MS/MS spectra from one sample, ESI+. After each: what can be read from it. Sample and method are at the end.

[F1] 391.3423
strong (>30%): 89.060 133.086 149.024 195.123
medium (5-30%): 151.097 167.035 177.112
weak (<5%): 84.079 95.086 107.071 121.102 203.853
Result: Composition C22H47O5+; not identified further. Likely class: Organooxygen compounds. Retention 11.4 min.
Peak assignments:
  107.071 C4H11O3+
  151.097 C6H15O4+
  195.123 C8H19O5+

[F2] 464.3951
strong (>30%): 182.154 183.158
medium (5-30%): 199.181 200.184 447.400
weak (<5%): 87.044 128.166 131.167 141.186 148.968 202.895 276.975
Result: Composition C25H54NO6+; not identified further. This scan alone may not settle the call. Much of the strong signal is not assigned to this ion. Retention 11.6 min.

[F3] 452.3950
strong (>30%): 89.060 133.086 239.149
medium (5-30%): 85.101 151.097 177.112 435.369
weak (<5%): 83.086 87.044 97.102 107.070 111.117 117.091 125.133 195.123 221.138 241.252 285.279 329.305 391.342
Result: [M+NH4]+ of C24H50O6; probably CCCCCCCCCCCCCCOCCOCCOCCOCCOCCO or a near isomer. Likely class: Organooxygen compounds. Retention 11.5 min.
Ranked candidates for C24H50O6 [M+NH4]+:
  CCCCCCCCCCCCCCOCCOCCOCCOCCOCCO: 0.74
  none of these: 0.26
Peak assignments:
  85.101 C6H13+
  97.102 C7H13+
  151.097 C6H15O4+
  195.123 C8H19O5+
  239.149 C10H23O6+
  435.369 C24H51O6+ (NH3 lost)

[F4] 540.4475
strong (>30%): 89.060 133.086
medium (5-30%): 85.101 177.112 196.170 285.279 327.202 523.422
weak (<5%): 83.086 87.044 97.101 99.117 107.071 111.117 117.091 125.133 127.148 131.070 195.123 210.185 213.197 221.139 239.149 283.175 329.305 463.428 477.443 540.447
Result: Tentatively CCCCCCCCCCCCCCOCCOCCOCCOCCOCCOCCOCCO or a related isomer (C28H58O8, [M+NH4]+). Likely class: Organooxygen compounds. Retention 11.4 min.
Ranked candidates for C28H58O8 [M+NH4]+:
  CCCCCCCCCCCCCCOCCOCCOCCOCCOCCOCCOCCO: 0.58
  none of these: 0.42
Peak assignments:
  85.101 C6H13+
  117.091 C6H13O2+
  196.170 C12H22NO+
  210.185 C13H24NO+
  285.279 C18H37O2+
  327.202 C14H31O8+
  523.422 C28H59O8+ (NH3 lost)
  540.447 C28H62NO8+ (precursor)

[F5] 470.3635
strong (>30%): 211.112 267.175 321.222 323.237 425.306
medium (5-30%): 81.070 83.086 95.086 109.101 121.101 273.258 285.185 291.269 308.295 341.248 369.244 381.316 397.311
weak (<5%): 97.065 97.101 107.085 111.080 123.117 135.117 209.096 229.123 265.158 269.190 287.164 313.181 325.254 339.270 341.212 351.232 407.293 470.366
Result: Tentative composition C30H48NO3+. Retention 11.6 min.
Peak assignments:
  81.070 C6H9+
  83.086 C6H11+
  95.086 C7H11+
  97.101 C7H13+
  109.101 C8H13+
  121.101 C9H13+
  123.117 C9H15+
  211.112 C15H15O+
  267.175 C19H23O+
  273.258 C20H33+
  285.185 C19H25O2+
  291.269 C20H35O+
  308.295 C20H38NO+
  323.237 C23H31O+
  341.248 C23H33O2+
  369.244 C24H33O3+
  381.316 C27H41O+ (C3H7NO2 lost)
  397.311 C27H41O2+ (C3H7NO lost)
  425.306 C28H41O3+ (C2H7N lost)
  470.366 C30H48NO3+ (precursor)

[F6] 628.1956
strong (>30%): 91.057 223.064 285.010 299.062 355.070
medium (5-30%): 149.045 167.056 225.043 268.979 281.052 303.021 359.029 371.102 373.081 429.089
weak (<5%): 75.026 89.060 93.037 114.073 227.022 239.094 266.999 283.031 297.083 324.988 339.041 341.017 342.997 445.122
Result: Reads as siloxane background ion. Retention 11.7 min.

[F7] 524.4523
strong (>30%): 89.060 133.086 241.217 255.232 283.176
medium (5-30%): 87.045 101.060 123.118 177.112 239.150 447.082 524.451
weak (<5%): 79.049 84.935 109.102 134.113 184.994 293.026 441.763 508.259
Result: C28H62NO7+; most likely C28H58O7 as [M+NH4]+. No structure assigned. Retention 11.4 min.
Ranked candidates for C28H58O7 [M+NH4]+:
  CCCCCCCCCCCCCCCCOCCOCCOCCOCCOCCOCCO: 0.45
  CCCCCCCCCCCCCCC(C)OCCOCCOCCOCCOCCOCCO (in silico): 0.04
  none of these: 0.51
Peak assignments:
  87.045 C4H7O2+
  101.060 C5H9O2+
  109.102 C8H13+
  123.118 C9H15+
  239.150 C10H23O6+
  241.217 C15H29O2+
  255.232 C16H31O2+
  283.176 C12H27O7+
  524.451 C28H62NO7+ (precursor)

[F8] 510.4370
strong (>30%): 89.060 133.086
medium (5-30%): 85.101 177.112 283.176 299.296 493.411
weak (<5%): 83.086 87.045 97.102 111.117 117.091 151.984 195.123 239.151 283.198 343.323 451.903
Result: Tentatively CCCCCCCCCCCCCCCOCCOCCOCCOCCOCCOCCO or a related isomer (C27H56O7, [M+NH4]+). Likely class: Organooxygen compounds. Retention 11.7 min.
Ranked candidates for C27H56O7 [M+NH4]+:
  CCCCCCCCCCCCCCCOCCOCCOCCOCCOCCOCCO: 0.50
  none of these: 0.50
Peak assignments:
  85.101 C6H13+
  283.176 C12H27O7+
  493.411 C27H57O7+ (NH3 lost)

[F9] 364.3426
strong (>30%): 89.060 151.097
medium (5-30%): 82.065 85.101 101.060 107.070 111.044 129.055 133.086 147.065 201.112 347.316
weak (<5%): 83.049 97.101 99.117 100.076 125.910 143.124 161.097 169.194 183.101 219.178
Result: Tentatively 2-[2-(2-tetradecoxyethoxy)ethoxy]ethanol, CCCCCCCCCCCCCCOCCOCCOCCO or a related isomer (C20H42O4, [M+NH4]+). Likely class: Organooxygen compounds. Retention 11.5 min.
Ranked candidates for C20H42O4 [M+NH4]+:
  2-[2-(2-tetradecoxyethoxy)ethoxy]ethanol, CCCCCCCCCCCCCCOCCOCCOCCO: 0.59
  none of these: 0.41
Peak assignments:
  85.101 C6H13+
  101.060 C5H9O2+
  107.070 C4H11O3+
  151.097 C6H15O4+
  347.316 C20H43O4+ (NH3 lost)

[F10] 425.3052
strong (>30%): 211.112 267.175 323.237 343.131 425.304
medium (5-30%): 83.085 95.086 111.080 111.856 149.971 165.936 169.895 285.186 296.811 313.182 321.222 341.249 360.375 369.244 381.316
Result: Tentative composition C28H41O3+. Retention 11.6 min.
Peak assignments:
  83.085 C6H11+
  95.086 C7H11+
  111.080 C7H11O+
  211.112 C15H15O+
  267.175 C19H23O+
  285.186 C19H25O2+
  321.222 C23H29O+
  323.237 C23H31O+
  369.244 C24H33O3+ (C4H8 lost)
  381.316 C27H41O+ (CO2 lost)
  425.304 C28H41O3+ (precursor)

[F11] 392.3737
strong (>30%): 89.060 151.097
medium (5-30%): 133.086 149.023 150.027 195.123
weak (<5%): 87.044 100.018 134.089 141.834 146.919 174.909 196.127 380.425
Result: C22H50NO4+; most likely C22H46O4 as [M+NH4]+. No structure assigned. Retention 11.4 min.
Ranked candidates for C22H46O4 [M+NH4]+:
  2-[2-(2-hexadecoxyethoxy)ethoxy]ethanol, CCCCCCCCCCCCCCCCOCCOCCOCCO: 0.56
  none of these: 0.44
Peak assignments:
  151.097 C6H15O4+

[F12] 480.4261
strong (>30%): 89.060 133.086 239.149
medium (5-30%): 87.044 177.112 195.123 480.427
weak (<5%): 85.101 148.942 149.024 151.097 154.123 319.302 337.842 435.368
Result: Tentatively 2-[2-[2-[2-(2-hexadecoxyethoxy)ethoxy]ethoxy]ethoxy]ethanol, CCCCCCCCCCCCCCCCOCCOCCOCCOCCOCCO or a related isomer (C26H54O6, [M+NH4]+). Likely class: Organooxygen compounds. Retention 11.4 min.
Ranked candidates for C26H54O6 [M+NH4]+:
  2-[2-[2-[2-(2-hexadecoxyethoxy)ethoxy]ethoxy]ethoxy]ethanol, CCCCCCCCCCCCCCCCOCCOCCOCCOCCOCCO: 0.55
  CCCCCCCCCCCCCCC(C)OCCOCCOCCOCCOCCO (in silico): 0.04
  none of these: 0.41
Peak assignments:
  87.044 C4H7O2+
  151.097 C6H15O4+
  195.123 C8H19O5+
  239.149 C10H23O6+
  480.427 C26H58NO6+ (precursor)

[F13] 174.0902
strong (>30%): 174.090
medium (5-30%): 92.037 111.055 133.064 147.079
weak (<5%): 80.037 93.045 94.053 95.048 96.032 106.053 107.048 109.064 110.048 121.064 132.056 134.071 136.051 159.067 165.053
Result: Precursor loses HCN to 147.079. Low-mass fragments fit 134.071 C7H8N3+, 132.056 C7H6N3+. Retention 11.5 min.

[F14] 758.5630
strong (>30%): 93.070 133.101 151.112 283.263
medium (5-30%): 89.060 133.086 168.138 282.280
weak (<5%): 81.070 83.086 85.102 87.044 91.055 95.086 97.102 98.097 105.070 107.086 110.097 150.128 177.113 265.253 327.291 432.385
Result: Tentative composition C38H80NO13+. Retention 11.5 min.
Peak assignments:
  89.060 C4H9O2+
  93.070 C7H9+
  133.086 C6H13O3+
  133.101 C10H13+
  151.112 C10H15O+
  168.138 C10H18NO+
  282.280 C18H36NO+
  283.263 C18H35O2+

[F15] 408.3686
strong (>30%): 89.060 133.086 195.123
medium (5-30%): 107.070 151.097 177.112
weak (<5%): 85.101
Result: Tentatively 2-[2-[2-(2-tetradecoxyethoxy)ethoxy]ethoxy]ethanol, CCCCCCCCCCCCCCOCCOCCOCCOCCO or a related isomer (C22H46O5, [M+NH4]+). Likely class: Organooxygen compounds. Retention 11.4 min.
Ranked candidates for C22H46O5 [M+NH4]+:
  2-[2-[2-(2-tetradecoxyethoxy)ethoxy]ethoxy]ethanol, CCCCCCCCCCCCCCOCCOCCOCCOCCO: 0.64
  none of these: 0.36
Peak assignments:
  107.070 C4H11O3+
  151.097 C6H15O4+
  195.123 C8H19O5+

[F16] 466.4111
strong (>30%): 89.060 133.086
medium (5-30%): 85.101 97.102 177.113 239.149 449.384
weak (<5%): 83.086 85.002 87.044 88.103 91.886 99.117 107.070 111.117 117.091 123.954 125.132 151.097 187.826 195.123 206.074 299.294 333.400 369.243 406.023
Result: Tentatively CCCCCCCCCCCCCCCOCCOCCOCCOCCOCCO or a related isomer (C25H52O6, [M+NH4]+). Retention 11.7 min.
Ranked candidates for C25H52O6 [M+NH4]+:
  CCCCCCCCCCCCCCCOCCOCCOCCOCCOCCO: 0.54
  none of these: 0.46
Peak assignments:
  83.086 C6H11+
  85.101 C6H13+
  97.102 C7H13+
  151.097 C6H15O4+
  239.149 C10H23O6+
  449.384 C25H53O6+ (NH3 lost)

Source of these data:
Source given for the study: environmental samples
Instrument: Q Exactive
Study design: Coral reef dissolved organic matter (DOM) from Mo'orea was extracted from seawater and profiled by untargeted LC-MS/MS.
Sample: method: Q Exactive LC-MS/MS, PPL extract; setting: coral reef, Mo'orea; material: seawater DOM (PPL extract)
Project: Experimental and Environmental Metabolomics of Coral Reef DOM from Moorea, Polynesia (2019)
